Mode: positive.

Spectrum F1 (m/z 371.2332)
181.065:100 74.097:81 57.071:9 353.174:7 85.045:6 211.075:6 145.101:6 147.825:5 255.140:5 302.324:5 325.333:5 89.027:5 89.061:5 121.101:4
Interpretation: Best ion formula, uncertain: C22H31N2O3+. Elutes at 483 s.
Fragment ions: 181.065 = C13H9O+ (C9H22N2O2 lost); 145.101 = C11H13+; 121.101 = C9H13+; 74.097 = C4H12N+; 57.071 = C4H9+

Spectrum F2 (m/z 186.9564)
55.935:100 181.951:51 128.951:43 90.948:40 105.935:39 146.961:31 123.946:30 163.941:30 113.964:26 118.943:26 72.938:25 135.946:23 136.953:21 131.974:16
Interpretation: Likely inorganic or metal-containing ion. Elutes at 483 s.

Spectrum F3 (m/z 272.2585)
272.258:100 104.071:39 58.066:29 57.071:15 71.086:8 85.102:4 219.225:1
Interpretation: Likely 2-(Dodecyldimethylammonio)acetate, CCCCCCCCCCCC[N+](C)(C)CC(=O)[O-] or a close isomer (C16H33NO2, [M+H]+). Class: Carboxylic acids and derivatives. Elutes at 484 s.
Fragment ions: 272.258 = C16H34NO2+ (precursor); 104.071 = C4H10NO2+ (C12H24 lost); 85.102 = C6H13+ (C10H21NO2 lost); 71.086 = C5H11+; 58.066 = C3H8N+; 57.071 = C4H9+
Chance of each structure for C16H33NO2 [M+H]+: 0.82 2-(Dodecyldimethylammonio)acetate, CCCCCCCCCCCC[N+](C)(C)CC(=O)[O-]; 0.18 not listed

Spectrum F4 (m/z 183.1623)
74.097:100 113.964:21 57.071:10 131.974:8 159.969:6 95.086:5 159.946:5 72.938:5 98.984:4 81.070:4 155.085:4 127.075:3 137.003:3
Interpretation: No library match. No formula scored well. By mass alone: 74.097 C4H12N+. Elutes at 487 s.

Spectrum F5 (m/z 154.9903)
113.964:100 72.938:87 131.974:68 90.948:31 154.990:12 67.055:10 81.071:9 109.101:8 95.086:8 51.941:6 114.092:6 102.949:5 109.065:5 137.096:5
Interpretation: Likely inorganic or metal-containing ion. Elutes at 487 s.

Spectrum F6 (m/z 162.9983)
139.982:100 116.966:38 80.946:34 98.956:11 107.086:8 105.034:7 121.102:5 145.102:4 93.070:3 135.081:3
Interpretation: Likely inorganic or metal-containing ion. Elutes at 488 s.

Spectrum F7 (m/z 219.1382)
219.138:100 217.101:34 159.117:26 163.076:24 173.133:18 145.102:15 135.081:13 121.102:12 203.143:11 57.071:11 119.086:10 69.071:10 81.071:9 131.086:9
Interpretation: The ion is C14H19O2+. Elutes at 489 s.
Fragment ions: 219.138 = C14H19O2+ (precursor); 173.133 = C13H17+ (CH2O2 lost); 163.076 = C10H11O2+ (C4H8 lost); 159.117 = C12H15+ (C2H4O2 lost); 145.102 = C11H13+ (C3H6O2 lost); 135.081 = C9H11O+ (C5H8O lost); 131.086 = C10H11+ (C4H8O2 lost); 121.102 = C9H13+ (C5H6O2 lost); 119.086 = C9H11+ (C5H8O2 lost); 81.071 = C6H9+ (C8H10O2 lost); 69.071 = C5H9+ (C9H10O2 lost); 57.071 = C4H9+ (C10H10O2 lost)

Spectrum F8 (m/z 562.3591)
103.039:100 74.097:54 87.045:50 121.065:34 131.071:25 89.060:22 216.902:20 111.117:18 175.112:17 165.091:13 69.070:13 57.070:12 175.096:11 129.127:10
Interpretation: Best ion formula, uncertain: C28H52NO10+. Elutes at 490 s.
Fragment ions: 175.112 = C12H15O+; 175.096 = C8H15O4+; 165.091 = C10H13O2+; 131.071 = C6H11O3+; 129.127 = C8H17O+; 121.065 = C8H9O+; 111.117 = C8H15+; 103.039 = C4H7O3+; 89.060 = C4H9O2+; 87.045 = C4H7O2+; 69.070 = C5H9+; 57.070 = C4H9+

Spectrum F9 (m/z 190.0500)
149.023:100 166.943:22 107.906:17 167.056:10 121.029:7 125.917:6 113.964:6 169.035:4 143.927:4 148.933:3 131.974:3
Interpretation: Best ion formula, uncertain: C10H8NO3+. Elutes at 491 s.
Fragment ions: 149.023 = C8H5O3+ (C2H3N lost); 121.029 = C7H5O2+ (C3H3NO lost)

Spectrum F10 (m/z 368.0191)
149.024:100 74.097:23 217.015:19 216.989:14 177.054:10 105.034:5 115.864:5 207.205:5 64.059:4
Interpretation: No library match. No formula scored well. By mass alone: 74.097 C4H12N+. Elutes at 492 s.

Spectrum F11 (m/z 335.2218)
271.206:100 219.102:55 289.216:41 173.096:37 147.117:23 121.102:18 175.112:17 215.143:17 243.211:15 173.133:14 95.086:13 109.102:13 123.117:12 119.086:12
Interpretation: C20H31O4+; most likely C20H30O4 as [M+H]+. No structure assigned. Elutes at 493 s.
Fragment ions: 271.206 = C19H27O+ (CH2O2 + H2O lost); 243.211 = C18H27+ (C2H4O4 lost); 219.102 = C13H15O3+ (C7H16O lost); 215.143 = C15H19O+ (C5H12O3 lost); 175.112 = C12H15O+ (C8H16O3 lost); 173.133 = C13H17+ (C7H14O4 lost); 173.096 = C12H13O+ (C8H18O3 lost); 147.117 = C11H15+ (C9H16O4 lost); 123.117 = C9H15+; 121.102 = C9H13+; 119.086 = C9H11+; 109.102 = C8H13+; 95.086 = C7H11+

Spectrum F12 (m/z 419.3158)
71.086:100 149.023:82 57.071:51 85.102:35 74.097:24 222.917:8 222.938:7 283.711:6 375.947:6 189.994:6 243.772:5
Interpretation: C26H43O4+; most likely C26H42O4 as [M+H]+. No structure assigned. Class: Benzene and substituted derivatives. Elutes at 493 s.
Fragment ions: 149.023 = C8H5O3+; 85.102 = C6H13+; 71.086 = C5H11+; 57.071 = C4H9+
Chance of each structure for C26H42O4 [M+H]+: 0.30 Diisononyl phthalate, CC(C)CCCCCCOC(=O)c1ccccc1C(=O)OCCCCCCC(C)C; 0.05 Bis(3,5,5-trimethylhexyl) phthalate, CC(CCOC(=O)c1ccccc1C(=O)OCCC(C)CC(C)(C)C)CC(C)(C)C; 0.03 bis(2,4-dimethylheptyl) benzene-1,2-dicarboxylate, CCCC(C)CC(C)COC(=O)c1ccccc1C(=O)OCC(C)CC(C)CCC; 0.62 not listed

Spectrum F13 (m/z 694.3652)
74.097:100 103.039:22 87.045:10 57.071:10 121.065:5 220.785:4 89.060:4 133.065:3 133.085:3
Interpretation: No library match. No formula scored well. By mass alone: 103.039 C4H7O3+, 87.045 C4H7O2+, 74.097 C4H12N+. Elutes at 494 s.

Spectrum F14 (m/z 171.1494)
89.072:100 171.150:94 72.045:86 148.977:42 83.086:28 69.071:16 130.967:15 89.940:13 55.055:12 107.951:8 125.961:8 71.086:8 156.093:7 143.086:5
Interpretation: C9H19N2O+; most likely C9H18N2O as [M+H]+. No structure assigned. Elutes at 495 s.
Fragment ions: 171.150 = C9H19N2O+ (precursor); 89.072 = C3H9N2O+ (C6H10 lost); 83.086 = C6H11+ (C3H8N2O lost); 72.045 = C3H6NO+ (C6H13N lost); 71.086 = C5H11+ (C4H8N2O lost); 69.071 = C5H9+ (C4H10N2O lost); 55.055 = C4H7+ (C5H12N2O lost)
Chance of each structure for C9H18N2O [M+H]+: 0.49 3-Cyclohexyl-1,1-dimethylurea, CN(C)C(=O)NC1CCCCC1; 0.51 not listed

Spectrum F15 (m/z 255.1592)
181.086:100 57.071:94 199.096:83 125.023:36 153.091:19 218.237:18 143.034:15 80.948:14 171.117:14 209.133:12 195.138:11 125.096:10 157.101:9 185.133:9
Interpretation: C14H23O4+; most likely C14H22O4 as [M+H]+. No structure assigned. Elutes at 496 s.
Fragment ions: 199.096 = C10H15O4+ (C4H8 lost); 195.138 = C12H19O2+ (C2H4O2 lost); 181.086 = C10H13O3+ (C4H10O lost); 171.117 = C13H15+ (CH8O4 lost); 157.101 = C12H13+ (C2H10O4 lost); 153.091 = C9H13O2+ (C5H10O2 lost); 143.034 = C6H7O4+ (C8H16 lost); 125.096 = C8H13O+ (C6H10O3 lost); 125.023 = C6H5O3+ (C8H18O lost); 57.071 = C4H9+ (C10H14O4 lost)
Chance of each structure for C14H22O4 [M+H]+: 0.04 ditert-butyl (2Z,4E)-hexa-2,4-dienedioate, CC(C)(C)OC(=O)C=CC=CC(=O)OC(C)(C)C; 0.04 2,4-ditert-butylhexa-2,4-dienedioic acid, CC(C)(C)C(=CC(=O)O)C=C(C(=O)O)C(C)(C)C; 0.04 CC(C)COC(=O)C=CC=CC(=O)OCC(C)C (in silico); 0.88 not listed

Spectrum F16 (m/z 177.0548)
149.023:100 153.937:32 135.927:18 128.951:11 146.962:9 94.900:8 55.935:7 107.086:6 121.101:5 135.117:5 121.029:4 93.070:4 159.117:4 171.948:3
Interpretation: [M+H-H2O]+ of C10H10O4; best candidate, uncertain: Monoethyl phthalate, CCOC(=O)c1ccccc1C(=O)O. Elutes at 497 s.
Fragment ions: 149.023 = C8H5O3+ (C2H4 lost); 121.029 = C7H5O2+ (C3H4O lost); 93.070 = C7H9+ (C3O3 lost)
Chance of each structure for C10H10O4 [M+H-H2O]+: 0.65 Monoethyl phthalate, CCOC(=O)c1ccccc1C(=O)O; 0.35 not listed

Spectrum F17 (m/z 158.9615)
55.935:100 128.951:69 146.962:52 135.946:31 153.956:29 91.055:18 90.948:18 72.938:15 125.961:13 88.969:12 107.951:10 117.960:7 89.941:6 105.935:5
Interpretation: Likely inorganic or metal-containing ion. Elutes at 498 s.

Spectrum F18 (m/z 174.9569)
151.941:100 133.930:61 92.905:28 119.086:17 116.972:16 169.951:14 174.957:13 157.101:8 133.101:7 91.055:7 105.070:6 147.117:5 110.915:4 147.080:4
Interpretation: Likely inorganic or metal-containing ion. Elutes at 501 s.

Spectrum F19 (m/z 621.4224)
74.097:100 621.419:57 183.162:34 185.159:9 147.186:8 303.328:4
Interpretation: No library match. Tentative formulas, best first: C33H57N4O7+ (score 0.09, explains 57%). By mass alone: 74.097 C4H12N+. Elutes at 502 s.

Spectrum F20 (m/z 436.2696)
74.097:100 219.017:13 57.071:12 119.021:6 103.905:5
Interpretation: Best ion formula, uncertain: C24H38NO6+. A better scan would help confirm this. Elutes at 503 s.
Fragment ions: 74.097 = C4H12N+; 57.071 = C4H9+

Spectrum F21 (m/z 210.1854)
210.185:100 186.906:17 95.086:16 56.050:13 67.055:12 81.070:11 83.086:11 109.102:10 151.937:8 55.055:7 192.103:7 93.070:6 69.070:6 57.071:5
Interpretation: The ion is C13H24NO+. Elutes at 505 s.
Fragment ions: 210.185 = C13H24NO+ (precursor); 109.102 = C8H13+ (C5H11NO lost); 95.086 = C7H11+ (C6H13NO lost); 93.070 = C7H9+ (C6H15NO lost); 83.086 = C6H11+ (C7H13NO lost); 81.070 = C6H9+ (C7H15NO lost); 69.070 = C5H9+ (C8H15NO lost); 67.055 = C5H7+ (C8H17NO lost); 57.071 = C4H9+ (C9H15NO lost); 56.050 = C3H6N+ (C10H18O lost); 55.055 = C4H7+ (C9H17NO lost)
Chance of each structure for C13H23NO [M+H]+: 0.12 CC(=O)CCCCCCCCCCC#N (in silico); 0.06 N-prop-2-ynyldecanamide, C#CCNC(=O)CCCCCCCCC; 0.05 N-[(2E,4E)-dodeca-2,4-dienyl]formamide, CCCCCCCC=CC=CCNC=O; 0.77 not listed

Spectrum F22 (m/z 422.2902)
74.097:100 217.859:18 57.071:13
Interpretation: Best ion formula, uncertain: C24H40NO5+. Elutes at 506 s.
Fragment ions: 74.097 = C4H12N+; 57.071 = C4H9+

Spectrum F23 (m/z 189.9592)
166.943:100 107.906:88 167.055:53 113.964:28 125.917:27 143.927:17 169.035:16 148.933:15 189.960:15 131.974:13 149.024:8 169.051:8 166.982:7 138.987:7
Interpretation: Likely inorganic or metal-containing ion. Elutes at 507 s.

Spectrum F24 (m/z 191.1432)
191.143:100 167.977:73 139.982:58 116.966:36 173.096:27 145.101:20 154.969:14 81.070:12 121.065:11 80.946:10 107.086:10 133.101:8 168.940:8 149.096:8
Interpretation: The ion is C13H19O+. A better scan would help confirm this. Some main peaks are unassigned, so the spectrum may be mixed. Elutes at 509 s.

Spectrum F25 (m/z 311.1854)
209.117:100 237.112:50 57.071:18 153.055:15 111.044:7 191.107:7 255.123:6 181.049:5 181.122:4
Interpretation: C17H27O5+; most likely C17H26O5 as [M+H]+. No structure assigned. Elutes at 514 s.
Fragment ions: 255.123 = C13H19O5+ (C4H8 lost); 237.112 = C13H17O4+ (C4H10O lost); 209.117 = C12H17O3+ (C5H10O2 lost); 191.107 = C12H15O2+ (C5H12O3 lost); 181.049 = C9H9O4+ (C8H18O lost); 153.055 = C8H9O3+ (C9H18O2 lost); 111.044 = C6H7O2+; 57.071 = C4H9+

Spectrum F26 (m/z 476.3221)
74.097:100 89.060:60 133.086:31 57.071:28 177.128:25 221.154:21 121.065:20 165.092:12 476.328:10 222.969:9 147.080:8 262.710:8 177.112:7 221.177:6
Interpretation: Best ion formula, uncertain: C24H46NO8+. This spectrum alone may not be enough to confirm it. Elutes at 519 s.
Fragment ions: 476.328 = C24H46NO8+ (precursor); 221.154 = C14H21O2+; 177.128 = C12H17O+; 177.112 = C8H17O4+; 165.092 = C10H13O2+; 133.086 = C6H13O3+; 121.065 = C8H9O+; 89.060 = C4H9O2+; 57.071 = C4H9+

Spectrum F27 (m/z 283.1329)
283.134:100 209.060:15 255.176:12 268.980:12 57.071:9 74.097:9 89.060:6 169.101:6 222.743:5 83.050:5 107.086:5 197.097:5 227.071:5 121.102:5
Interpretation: Best ion formula, uncertain: C18H19O3+. Elutes at 519 s.
Fragment ions: 283.134 = C18H19O3+ (precursor); 227.071 = C14H11O3+ (C4H8 lost); 209.060 = C14H9O2+ (C4H10O lost); 197.097 = C14H13O+ (C4H6O2 lost); 169.101 = C13H13+ (C5H6O3 lost); 121.102 = C9H13+ (C9H6O3 lost); 107.086 = C8H11+ (C10H8O3 lost); 83.050 = C5H7O+; 57.071 = C4H9+
Chance of each structure for C18H18O3 [M+H]+: 0.14 2-(4-tert-butylbenzoyl)benzoic acid, CC(C)(C)c1ccc(C(=O)c2ccccc2C(=O)O)cc1; 0.05 2-benzoyl-4-tert-butylbenzoic acid, CC(C)(C)c1ccc(C(=O)O)c(C(=O)c2ccccc2)c1; 0.81 not listed

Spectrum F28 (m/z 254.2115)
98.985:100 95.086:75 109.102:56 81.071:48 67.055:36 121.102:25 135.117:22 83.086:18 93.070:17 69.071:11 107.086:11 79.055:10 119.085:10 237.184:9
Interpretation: The ion is C15H28NO2+. Elutes at 522 s.
Fragment ions: 135.117 = C10H15+ (C5H13NO2 lost); 121.102 = C9H13+ (C6H15NO2 lost); 119.085 = C9H11+ (C6H17NO2 lost); 109.102 = C8H13+ (C7H15NO2 lost); 107.086 = C8H11+ (C7H17NO2 lost); 95.086 = C7H11+ (C8H17NO2 lost); 93.070 = C7H9+ (C8H19NO2 lost); 83.086 = C6H11+ (C9H17NO2 lost); 81.071 = C6H9+ (C9H19NO2 lost); 79.055 = C6H7+ (C9H21NO2 lost); 69.071 = C5H9+ (C10H19NO2 lost); 67.055 = C5H7+ (C10H21NO2 lost)

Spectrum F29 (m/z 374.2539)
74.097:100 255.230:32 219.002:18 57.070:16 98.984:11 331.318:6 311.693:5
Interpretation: Best ion formula, uncertain: C19H36NO6+. A better scan would help confirm this. Elutes at 523 s.
Fragment ions: 74.097 = C4H12N+; 57.070 = C4H9+

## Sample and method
Source given for the study: environmental samples
Acquired on: Q Exactive HF
Study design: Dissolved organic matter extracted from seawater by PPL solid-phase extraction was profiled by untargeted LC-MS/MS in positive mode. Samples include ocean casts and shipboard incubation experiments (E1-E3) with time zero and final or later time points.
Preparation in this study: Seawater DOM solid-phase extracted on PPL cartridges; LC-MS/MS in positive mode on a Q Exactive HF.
Sample: method: LC-MS/MS positive mode, Q Exactive HF; setting: incubation experiment E2; extract: PPL solid-phase extraction; material: seawater dissolved organic matter
Title: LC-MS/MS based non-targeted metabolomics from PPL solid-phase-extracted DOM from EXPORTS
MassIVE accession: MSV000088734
